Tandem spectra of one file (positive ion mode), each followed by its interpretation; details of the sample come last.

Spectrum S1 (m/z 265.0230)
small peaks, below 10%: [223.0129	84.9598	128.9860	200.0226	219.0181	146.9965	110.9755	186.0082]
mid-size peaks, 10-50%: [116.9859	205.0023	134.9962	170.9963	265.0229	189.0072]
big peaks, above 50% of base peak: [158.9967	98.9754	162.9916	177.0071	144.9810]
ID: Probably not a sample metabolite as such: calcium adduct ion, CaC7H13O8+. It comes off at 20 s.

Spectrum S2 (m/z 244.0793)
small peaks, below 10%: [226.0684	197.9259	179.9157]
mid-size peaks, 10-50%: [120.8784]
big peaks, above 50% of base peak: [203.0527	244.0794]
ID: Candidate ion formulas, none certain: C14H14NOS+, score 0.84; C8H15NNaO6+, score 0.10. If right, neutral C14H13NOS, [M+H]+. If C14H14NOS+: peaks explained: 226.0684 C14H12NS+, 203.0527 C12H11OS+. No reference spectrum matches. It comes off at 21 s.

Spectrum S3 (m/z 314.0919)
small peaks, below 10%: [296.0817 [C11H14N5O3S+ (H2O lost)]]
mid-size peaks, 10-50%: [97.0285 [C5H5O2+]	314.0919 [C11H16N5O4S+ (precursor)]]
big peaks, above 50% of base peak: [136.0619 [C5H6N5+]	137.0459 [C5H5N4O+]]
ID: [M+H]+ of C11H15N5O4S; best candidate, uncertain: 5'-Deoxy-5'-(methylsulfinyl)adenosine, C[S+]([O-])CC1OC(n2cnc3c(N)ncnc32)C(O)C1O. It comes off at 23 s.
Structure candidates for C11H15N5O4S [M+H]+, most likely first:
- 5'-Deoxy-5'-(methylsulfinyl)adenosine, C[S+]([O-])CC1OC(n2cnc3c(N)ncnc32)C(O)C1O (0.69)
- none of these (0.31)

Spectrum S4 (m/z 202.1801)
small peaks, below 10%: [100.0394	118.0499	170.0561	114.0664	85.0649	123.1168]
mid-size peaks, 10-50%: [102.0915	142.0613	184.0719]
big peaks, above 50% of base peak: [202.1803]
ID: Fragments with one fitting formula: 102.0915 C5H12NO+, 85.0649 C5H9O+. Formula: undetermined. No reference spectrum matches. It comes off at 23 s.

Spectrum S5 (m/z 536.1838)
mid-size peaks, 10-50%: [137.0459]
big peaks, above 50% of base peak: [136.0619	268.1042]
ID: Fragments with one fitting formula: 137.0459 C5H5N4O+, 136.0619 C5H6N5+. Commonly read as 136.0619 (protonated adenine), though other structures fit. Formula: undetermined. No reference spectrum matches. It comes off at 24 s.

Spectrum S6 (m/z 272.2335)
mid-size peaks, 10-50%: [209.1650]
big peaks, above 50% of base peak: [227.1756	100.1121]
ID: Precursor loses C2H7N to 227.1756. Candidate ion formulas, none certain: C14H30N3O2+, score 0.79. If right, neutral C14H29N3O2, [M+H]+. If C14H30N3O2+: assigned ions: 227.1756 C12H23N2O2+, 209.1650 C12H21N2O+, 100.1121 C6H14N+. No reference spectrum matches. It comes off at 79 s.

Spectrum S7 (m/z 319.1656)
small peaks, below 10%: [227.1177 [C14H15N2O+ (C3H8O3 lost)]]
mid-size peaks, 10-50%: [319.1663 [C17H23N2O4+ (precursor)]	256.1210 [C15H16N2O2+•]	255.1126 [C15H15N2O2+ (C2H8O2 lost)]]
big peaks, above 50% of base peak: [287.1395 [C16H19N2O3+ (CH4O lost)]	259.1446 [C15H19N2O2+ (C2H4O2 lost)]]
ID: Likely formula C17H22N2O4 ([M+H]+, ion C17H23N2O4+). It comes off at 145 s.

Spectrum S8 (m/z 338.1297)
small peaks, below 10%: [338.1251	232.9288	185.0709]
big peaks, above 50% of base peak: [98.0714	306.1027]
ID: Precursor loses CH4O to 306.1027. Fragments with one fitting formula: 98.0714 C4H8N3+. Candidate ion formulas, none certain: C22H16N3O+, score 0.47. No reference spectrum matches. It comes off at 157 s.

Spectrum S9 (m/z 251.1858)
small peaks, below 10%: [149.0601	193.0851]
mid-size peaks, 10-50%: [175.1331 [C9H19O3+ (C3H8O2 lost)]	251.1855 [C12H27O5+ (precursor)]]
big peaks, above 50% of base peak: [117.0911 [C6H13O2+]]
ID: Likely formula C12H26O5 ([M+H]+, ion C12H27O5+). It comes off at 159 s.
Structure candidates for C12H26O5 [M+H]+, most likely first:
- Tetrapropylene glycol, CC(O)COC(C)COC(C)COC(C)CO (0.28)
- 3,6,9,12,15-Pentaoxaheptadecane, CCOCCOCCOCCOCCOCC (0.07)
- none of these (0.65)

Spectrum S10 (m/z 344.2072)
small peaks, below 10%: [133.0649 [C9H9O+]	85.0288 [C4H5O2+]	163.0764 [C10H11O2+]	294.0301	227.9460	83.1102]
mid-size peaks, 10-50%: [129.0549 [C6H9O3+]	147.0654 [C6H11O4+]	102.0915	111.0441 [C6H7O2+]	107.0856 [C8H11+]	299.1494 [C15H23O6+ (C2H7N lost)]	83.0495 [C5H7O+]]
big peaks, above 50% of base peak: [135.0807 [C9H11O+]	165.0759 [C6H13O5+]]
ID: Best ion formula, uncertain: C17H30NO6+. It comes off at 168 s.

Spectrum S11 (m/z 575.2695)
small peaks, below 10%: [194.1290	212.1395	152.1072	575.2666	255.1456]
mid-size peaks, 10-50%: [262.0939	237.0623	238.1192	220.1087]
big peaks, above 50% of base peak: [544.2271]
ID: Precursor loses CH5N to 544.2271. Fragments with one fitting formula: 152.1072 C9H14NO+. Formula: undetermined. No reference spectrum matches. It comes off at 176 s.

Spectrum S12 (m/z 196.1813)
small peaks, below 10%: [131.9745]
mid-size peaks, 10-50%: [113.9639]
big peaks, above 50% of base peak: [196.1811 [C11H22N3+ (precursor)]	128.1184 [C6H14N3+ (C5H8 lost)]]
ID: Best ion formula, uncertain: C11H22N3+. It comes off at 193 s.
Structure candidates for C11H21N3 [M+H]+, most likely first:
- Pterogynidine, CC(C)=CCNC(=N)NCC=C(C)C (0.13)
- pterogynine, CC(C)=CCN(CC=C(C)C)C(=N)N (0.04)
- none of these (0.83)

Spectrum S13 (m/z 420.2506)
small peaks, below 10%: [98.0601 [C5H8NO+]	192.1022 [C11H14NO2+]	211.1445 [C11H19N2O2+]	184.1332 [C10H18NO2+]	140.0695	307.1649 [C16H23N2O4+]	272.1293 [C16H18NO3+]]
mid-size peaks, 10-50%: [86.0966 [C5H12N+]	402.2390 [C22H32N3O4+ (H2O lost)]	183.1499 [C10H19N2O+]	289.1551 [C16H21N2O3+]	174.0915 [C11H12NO+]	116.0706 [C5H10NO2+]	420.2521 [C22H34N3O5+ (precursor)]]
big peaks, above 50% of base peak: [229.1551 [C11H21N2O3+]]
ID: Likely formula C22H33N3O5 ([M+H]+, ion C22H34N3O5+). It comes off at 194 s.

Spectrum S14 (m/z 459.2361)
small peaks, below 10%: [297.1825 [C18H26NaO2+]	295.1676 [C18H24NaO2+]	269.1505 [C16H22NaO2+]	77.0505	410.8798	259.1132	179.9727	196.1281	199.0733 [C11H12NaO2+]	160.9865	248.1667	173.8352	85.9191	85.8841]
mid-size peaks, 10-50%: [313.1775 [C18H26NaO3+]	187.0577 [C6H12NaO5+]]
big peaks, above 50% of base peak: [459.2351 [C24H36NaO7+ (precursor)]]
ID: Likely formula C24H36O7 ([M+Na]+, ion C24H36NaO7+). It comes off at 224 s.

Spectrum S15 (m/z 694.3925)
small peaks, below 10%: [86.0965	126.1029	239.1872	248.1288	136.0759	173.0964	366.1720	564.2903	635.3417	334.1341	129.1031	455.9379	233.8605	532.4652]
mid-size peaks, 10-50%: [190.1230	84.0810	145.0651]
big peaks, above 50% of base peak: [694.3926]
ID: Fragments with one fitting formula: 136.0759 C8H10NO+, 129.1031 C6H13N2O+, 126.1029 C6H12N3+, 86.0965 C5H12N+, 84.0810 C5H10N+. Commonly read as 136.0759 (tyrosine immonium), 86.0965 (leucine or isoleucine immonium), 84.0810 (lysine or pipecolate immonium), though other structures fit. Formula: undetermined. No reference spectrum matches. It comes off at 226 s.

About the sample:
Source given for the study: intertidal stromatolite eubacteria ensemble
Mass spectrometer: Q Exactive
Preparation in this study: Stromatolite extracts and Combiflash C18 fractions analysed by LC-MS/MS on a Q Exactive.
Setting: intertidal pool
Project: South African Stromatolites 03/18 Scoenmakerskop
